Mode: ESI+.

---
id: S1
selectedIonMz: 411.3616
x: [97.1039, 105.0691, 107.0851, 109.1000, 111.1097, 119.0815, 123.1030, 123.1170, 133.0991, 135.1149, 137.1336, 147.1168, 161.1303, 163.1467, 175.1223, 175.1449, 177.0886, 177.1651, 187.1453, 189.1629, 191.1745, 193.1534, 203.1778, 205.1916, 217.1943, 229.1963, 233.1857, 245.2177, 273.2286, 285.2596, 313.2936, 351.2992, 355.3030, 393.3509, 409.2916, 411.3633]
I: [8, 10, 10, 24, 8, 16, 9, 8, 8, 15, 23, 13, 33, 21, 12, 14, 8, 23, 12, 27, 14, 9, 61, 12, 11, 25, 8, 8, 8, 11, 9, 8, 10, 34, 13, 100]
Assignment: The ion is C29H47O+. This scan alone may not settle the call. RT 438 s.

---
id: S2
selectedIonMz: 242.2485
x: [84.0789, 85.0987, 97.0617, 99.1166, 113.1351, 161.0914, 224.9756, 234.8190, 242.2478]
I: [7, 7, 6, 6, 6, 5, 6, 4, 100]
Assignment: Best ion formula, uncertain: C15H32NO+. RT 451 s.

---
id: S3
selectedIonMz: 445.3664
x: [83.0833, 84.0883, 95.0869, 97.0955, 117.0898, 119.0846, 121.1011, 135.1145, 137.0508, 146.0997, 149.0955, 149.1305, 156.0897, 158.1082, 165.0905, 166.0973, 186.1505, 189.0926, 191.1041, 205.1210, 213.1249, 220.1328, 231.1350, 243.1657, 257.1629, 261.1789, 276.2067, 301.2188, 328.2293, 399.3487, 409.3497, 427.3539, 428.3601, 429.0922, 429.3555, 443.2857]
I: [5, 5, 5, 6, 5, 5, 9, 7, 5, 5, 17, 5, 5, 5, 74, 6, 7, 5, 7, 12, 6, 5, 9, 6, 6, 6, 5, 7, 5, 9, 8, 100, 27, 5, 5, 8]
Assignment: The ion is C29H49O3+. This scan alone may not settle the call. RT 448 s.
Fragment ions: 117.0898 = C6H13O2+; 119.0846 = C9H11+; 121.1011 = C9H13+; 149.0955 = C10H13O+; 165.0905 = C10H13O2+; 205.1210 = C13H17O2+; 427.3539 = C29H47O2+ (H2O lost)

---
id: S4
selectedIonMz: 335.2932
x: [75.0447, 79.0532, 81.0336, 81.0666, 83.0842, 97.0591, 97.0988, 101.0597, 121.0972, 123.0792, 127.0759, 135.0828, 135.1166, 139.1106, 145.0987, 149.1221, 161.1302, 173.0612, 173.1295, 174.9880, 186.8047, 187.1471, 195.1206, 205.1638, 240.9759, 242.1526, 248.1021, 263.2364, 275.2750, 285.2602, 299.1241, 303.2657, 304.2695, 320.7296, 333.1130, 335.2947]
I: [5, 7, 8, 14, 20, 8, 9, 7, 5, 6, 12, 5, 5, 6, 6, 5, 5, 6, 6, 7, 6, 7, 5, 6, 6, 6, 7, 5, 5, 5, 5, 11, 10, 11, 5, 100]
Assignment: Best ion formula, uncertain: C22H39O2+. This scan alone may not settle the call. RT 440 s.

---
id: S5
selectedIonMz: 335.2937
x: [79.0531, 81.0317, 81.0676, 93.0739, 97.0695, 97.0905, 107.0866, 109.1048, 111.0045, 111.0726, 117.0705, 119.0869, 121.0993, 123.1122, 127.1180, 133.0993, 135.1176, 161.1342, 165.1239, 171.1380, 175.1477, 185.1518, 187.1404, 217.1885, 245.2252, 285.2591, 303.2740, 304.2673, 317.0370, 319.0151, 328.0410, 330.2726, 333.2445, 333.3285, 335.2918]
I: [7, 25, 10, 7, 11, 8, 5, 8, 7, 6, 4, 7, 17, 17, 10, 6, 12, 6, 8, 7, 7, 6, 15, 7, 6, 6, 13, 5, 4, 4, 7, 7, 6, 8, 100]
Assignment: Best ion formula, uncertain: C22H39O2+. RT 438 s.

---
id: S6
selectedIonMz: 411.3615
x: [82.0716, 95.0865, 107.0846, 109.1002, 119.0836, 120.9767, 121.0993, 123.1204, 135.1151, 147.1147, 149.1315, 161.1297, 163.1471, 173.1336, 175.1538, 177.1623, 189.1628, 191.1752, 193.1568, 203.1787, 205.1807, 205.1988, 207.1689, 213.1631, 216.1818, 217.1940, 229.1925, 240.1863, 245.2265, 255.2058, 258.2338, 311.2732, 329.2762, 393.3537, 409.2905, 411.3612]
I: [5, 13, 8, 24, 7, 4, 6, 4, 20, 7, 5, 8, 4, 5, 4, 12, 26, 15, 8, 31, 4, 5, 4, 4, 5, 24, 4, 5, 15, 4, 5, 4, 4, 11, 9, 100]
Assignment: The ion is C29H47O+. This scan alone may not settle the call. RT 440 s.

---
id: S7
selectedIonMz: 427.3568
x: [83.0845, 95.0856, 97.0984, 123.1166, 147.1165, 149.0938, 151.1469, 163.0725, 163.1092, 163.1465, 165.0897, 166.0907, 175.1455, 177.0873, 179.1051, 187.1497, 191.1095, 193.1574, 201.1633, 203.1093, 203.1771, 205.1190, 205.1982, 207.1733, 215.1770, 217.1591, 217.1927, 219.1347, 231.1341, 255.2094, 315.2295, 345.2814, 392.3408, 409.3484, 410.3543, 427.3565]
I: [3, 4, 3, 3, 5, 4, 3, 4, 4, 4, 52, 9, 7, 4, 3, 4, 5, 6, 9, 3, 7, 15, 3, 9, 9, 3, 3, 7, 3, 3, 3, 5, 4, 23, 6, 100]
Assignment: Ion C29H47O2+, likely [M+H]+ of C29H46O2; structure open. RT 446 s.

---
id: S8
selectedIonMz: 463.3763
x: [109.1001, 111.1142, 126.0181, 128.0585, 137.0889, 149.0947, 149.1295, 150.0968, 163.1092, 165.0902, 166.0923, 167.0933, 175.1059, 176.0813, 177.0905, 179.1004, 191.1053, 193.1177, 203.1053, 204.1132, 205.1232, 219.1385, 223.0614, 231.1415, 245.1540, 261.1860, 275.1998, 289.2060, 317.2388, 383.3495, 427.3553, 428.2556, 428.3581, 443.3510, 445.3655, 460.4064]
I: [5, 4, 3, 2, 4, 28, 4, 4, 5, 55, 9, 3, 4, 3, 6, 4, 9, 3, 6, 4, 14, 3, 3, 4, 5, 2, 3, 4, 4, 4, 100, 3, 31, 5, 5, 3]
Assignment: Tentatively Cc1c(C)c2c(c(C)c1O)CCC(C)(CCCC(C)CCCC(C)(O)CCCC(C)(C)O)O2 or a related isomer (C29H50O4, [M+H]+). Class: Prenol lipids. RT 446 s.
Candidates for C29H50O4 [M+H]+, with the chance of each: Cc1c(C)c2c(c(C)c1O)CCC(C)(CCCC(C)CCCC(C)(O)CCCC(C)(C)O)O2, p=37%; CC1=C(C)C(=O)C(CCC(C)(O)CCCC(C)CCCC(C)CCCC(C)(C)O)=C(C)C1=O, p=10%; Cc1c(C)c2c(c(C)c1O)CCC(C)(CCCC(C)CC(O)CC(C)CCCC(C)(C)O)O2, p=9%; Cc1c(C)c2c(c(C)c1O)CC(O)C(C)(CCCC(C)CCCC(C)CCCC(C)CO)O2 (in silico), p=4%; none of these, p=40%
Fragment ions: 109.1001 = C8H13+; 149.0947 = C10H13O+; 165.0902 = C10H13O2+; 177.0905 = C11H13O2+; 191.1053 = C12H15O2+; 203.1053 = C13H15O2+; 245.1540 = C16H21O2+; 427.3553 = C29H47O2+ (2 H2O lost); 445.3655 = C29H49O3+ (H2O lost)

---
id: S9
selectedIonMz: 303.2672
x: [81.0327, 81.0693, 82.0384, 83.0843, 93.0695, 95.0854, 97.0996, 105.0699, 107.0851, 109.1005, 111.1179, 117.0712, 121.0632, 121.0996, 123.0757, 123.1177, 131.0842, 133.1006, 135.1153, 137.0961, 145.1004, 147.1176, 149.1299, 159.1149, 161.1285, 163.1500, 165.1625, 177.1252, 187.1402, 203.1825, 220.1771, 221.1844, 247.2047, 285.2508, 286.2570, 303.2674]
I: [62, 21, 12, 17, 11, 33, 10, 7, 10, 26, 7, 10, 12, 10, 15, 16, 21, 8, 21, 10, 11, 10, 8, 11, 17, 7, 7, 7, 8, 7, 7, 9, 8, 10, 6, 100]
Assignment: Best ion formula, uncertain: C21H35O+. RT 439 s.
Candidates for C21H34O [M+H]+, with the chance of each: CC12CCC(O)CC1=CCC1C2CCC2(C)C1CCC2(C)C, p=10%; CCC12CCC(O)CC1=CCC1C2CCC2(C)C(C)CCC12, p=7%; 3beta-Hydroxypregn-5-ene, CCC1CCC2C3CC=C4CC(O)CCC4(C)C3CCC12C, p=3%; none of these, p=80%
Fragment ions: 81.0327 = C5H5O+; 81.0693 = C6H9+; 83.0843 = C6H11+; 93.0695 = C7H9+; 95.0854 = C7H11+; 105.0699 = C8H9+; 107.0851 = C8H11+; 109.1005 = C8H13+; 133.1006 = C10H13+; 137.0961 = C9H13O+; 145.1004 = C11H13+; 147.1176 = C11H15+; 165.1625 = C12H21+; 247.2047 = C17H27O+ (C4H8 lost); 303.2674 = C21H35O+ precursor

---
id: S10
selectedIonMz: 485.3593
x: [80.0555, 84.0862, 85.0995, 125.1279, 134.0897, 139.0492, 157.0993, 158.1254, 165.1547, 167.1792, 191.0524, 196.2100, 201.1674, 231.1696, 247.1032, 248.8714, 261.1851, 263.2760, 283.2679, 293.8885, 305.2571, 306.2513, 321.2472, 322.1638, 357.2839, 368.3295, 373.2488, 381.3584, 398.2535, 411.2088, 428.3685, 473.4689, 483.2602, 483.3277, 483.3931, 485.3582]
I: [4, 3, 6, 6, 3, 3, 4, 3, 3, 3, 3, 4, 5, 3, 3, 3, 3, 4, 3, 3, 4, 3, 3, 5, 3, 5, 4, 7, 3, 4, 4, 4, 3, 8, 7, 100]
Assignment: Best ion formula, uncertain: C31H49O4+. This scan alone may not settle the call. RT 446 s.

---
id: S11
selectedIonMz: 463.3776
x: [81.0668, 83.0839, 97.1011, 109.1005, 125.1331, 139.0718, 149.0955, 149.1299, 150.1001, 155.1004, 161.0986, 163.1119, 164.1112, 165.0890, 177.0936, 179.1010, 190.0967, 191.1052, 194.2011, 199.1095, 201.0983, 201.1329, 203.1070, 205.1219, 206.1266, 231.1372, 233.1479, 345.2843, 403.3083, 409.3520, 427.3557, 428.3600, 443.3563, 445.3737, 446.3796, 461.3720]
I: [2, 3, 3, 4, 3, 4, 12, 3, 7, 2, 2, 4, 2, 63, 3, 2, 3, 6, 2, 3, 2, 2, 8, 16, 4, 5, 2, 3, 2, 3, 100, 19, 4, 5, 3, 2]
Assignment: Tentatively Cc1c(C)c2c(c(C)c1O)CCC(C)(CCCC(C)CCCC(C)(O)CCCC(C)(C)O)O2 or a related isomer (C29H50O4, [M+H]+). Class: Prenol lipids. RT 447 s.
Candidates for C29H50O4 [M+H]+, with the chance of each: Cc1c(C)c2c(c(C)c1O)CCC(C)(CCCC(C)CCCC(C)(O)CCCC(C)(C)O)O2, p=37%; CC1=C(C)C(=O)C(CCC(C)(O)CCCC(C)CCCC(C)CCCC(C)(C)O)=C(C)C1=O, p=10%; Cc1c(C)c2c(c(C)c1O)CCC(C)(CCCC(C)CC(O)CC(C)CCCC(C)(C)O)O2, p=9%; Cc1c(C)c2c(c(C)c1O)CC(O)C(C)(CCCC(C)CCCC(C)CCCC(C)CO)O2 (in silico), p=4%; none of these, p=40%
Fragment ions: 149.0955 = C10H13O+; 163.1119 = C11H15O+; 191.1052 = C12H15O2+; 203.1070 = C13H15O2+; 205.1219 = C13H17O2+; 231.1372 = C15H19O2+; 427.3557 = C29H47O2+ (2 H2O lost)

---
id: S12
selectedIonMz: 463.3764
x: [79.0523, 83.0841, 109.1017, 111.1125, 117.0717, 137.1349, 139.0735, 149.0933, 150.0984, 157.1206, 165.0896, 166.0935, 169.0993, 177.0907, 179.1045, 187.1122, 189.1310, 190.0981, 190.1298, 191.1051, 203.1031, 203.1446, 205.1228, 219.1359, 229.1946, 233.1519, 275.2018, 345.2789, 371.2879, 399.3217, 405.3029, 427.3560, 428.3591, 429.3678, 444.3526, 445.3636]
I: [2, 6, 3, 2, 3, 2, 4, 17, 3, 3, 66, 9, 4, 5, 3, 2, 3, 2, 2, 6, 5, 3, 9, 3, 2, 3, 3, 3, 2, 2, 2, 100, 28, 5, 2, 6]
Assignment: The ion is C29H51O4+. This scan alone may not settle the call. RT 446 s.
Fragment ions: 165.0896 = C10H13O2+; 177.0907 = C11H13O2+; 191.1051 = C12H15O2+; 205.1228 = C13H17O2+; 427.3560 = C29H47O2+ (2 H2O lost)

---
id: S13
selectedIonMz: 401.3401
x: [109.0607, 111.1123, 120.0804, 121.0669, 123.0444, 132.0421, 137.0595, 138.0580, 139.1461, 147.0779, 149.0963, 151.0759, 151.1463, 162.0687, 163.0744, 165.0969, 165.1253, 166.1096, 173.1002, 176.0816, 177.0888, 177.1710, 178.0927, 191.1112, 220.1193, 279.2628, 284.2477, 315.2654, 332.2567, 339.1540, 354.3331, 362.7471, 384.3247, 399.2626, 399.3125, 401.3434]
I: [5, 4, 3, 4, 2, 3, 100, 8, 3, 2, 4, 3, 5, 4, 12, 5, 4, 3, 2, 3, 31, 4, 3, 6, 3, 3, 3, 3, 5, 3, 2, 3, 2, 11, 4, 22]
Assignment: The ion is C27H45O2+. This scan alone may not settle the call. RT 452 s.
Candidates for C27H44O2 [M+H]+, with the chance of each: 2,8-dimethyl-2-(4,8,12-trimethyltridecyl)chromen-6-ol, Cc1cc(O)cc2c1OC(C)(CCCC(C)CCCC(C)CCCC(C)C)C=C2, p=16%; CC(=CCCC(C)CCCC1(C)CCc2cc(O)cc(C)c2O1)CCCC(C)C, p=9%; CC(=CCCC1(C)CCc2cc(O)cc(C)c2O1)CCCC(C)CCCC(C)C, p=6%; CC(C)=CCCC(C)CCCC(C)CCCC1(C)CCc2cc(O)cc(C)c2O1, p=4%; none of these, p=65%
Fragment ions: 137.0595 = C8H9O2+; 163.0744 = C10H11O2+; 401.3434 = C27H45O2+ precursor

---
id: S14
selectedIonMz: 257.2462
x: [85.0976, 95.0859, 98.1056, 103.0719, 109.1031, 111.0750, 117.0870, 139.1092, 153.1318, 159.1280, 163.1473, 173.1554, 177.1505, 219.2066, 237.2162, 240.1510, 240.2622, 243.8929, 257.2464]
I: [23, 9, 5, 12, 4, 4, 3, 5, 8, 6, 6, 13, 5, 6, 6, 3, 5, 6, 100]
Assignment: Best ion formula, uncertain: C16H33O2+. This scan alone may not settle the call. RT 453 s.

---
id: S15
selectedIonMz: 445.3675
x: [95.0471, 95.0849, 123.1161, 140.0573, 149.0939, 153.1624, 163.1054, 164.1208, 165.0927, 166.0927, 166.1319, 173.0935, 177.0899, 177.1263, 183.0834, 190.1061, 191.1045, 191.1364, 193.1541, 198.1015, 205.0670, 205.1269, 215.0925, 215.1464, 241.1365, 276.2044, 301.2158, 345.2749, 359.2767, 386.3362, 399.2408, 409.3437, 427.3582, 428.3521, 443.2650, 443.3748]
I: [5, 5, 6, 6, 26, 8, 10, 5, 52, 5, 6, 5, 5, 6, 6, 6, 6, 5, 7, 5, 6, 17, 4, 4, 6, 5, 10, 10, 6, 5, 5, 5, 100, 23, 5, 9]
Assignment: The ion is C29H49O3+. Some main peaks are unassigned, so the spectrum may be mixed. RT 447 s.

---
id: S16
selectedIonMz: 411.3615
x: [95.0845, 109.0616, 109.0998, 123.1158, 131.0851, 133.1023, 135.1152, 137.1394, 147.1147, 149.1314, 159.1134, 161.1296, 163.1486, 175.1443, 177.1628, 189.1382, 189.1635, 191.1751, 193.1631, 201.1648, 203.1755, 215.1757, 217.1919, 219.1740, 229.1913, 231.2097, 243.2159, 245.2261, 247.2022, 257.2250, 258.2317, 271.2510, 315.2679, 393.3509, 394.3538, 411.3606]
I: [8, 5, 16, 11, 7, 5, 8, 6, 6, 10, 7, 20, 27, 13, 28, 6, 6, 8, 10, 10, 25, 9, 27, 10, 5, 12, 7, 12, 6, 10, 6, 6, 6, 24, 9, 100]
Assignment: Ion C29H47O+, likely [M+H]+ of C29H46O; structure open. RT 439 s.

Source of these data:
Species: Homo sapiens
MS platform: maXis
Study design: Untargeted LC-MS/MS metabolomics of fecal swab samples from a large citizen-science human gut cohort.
Material: feces
Extract: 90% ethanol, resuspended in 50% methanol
Dataset: AmericanGut3K dataset
Repository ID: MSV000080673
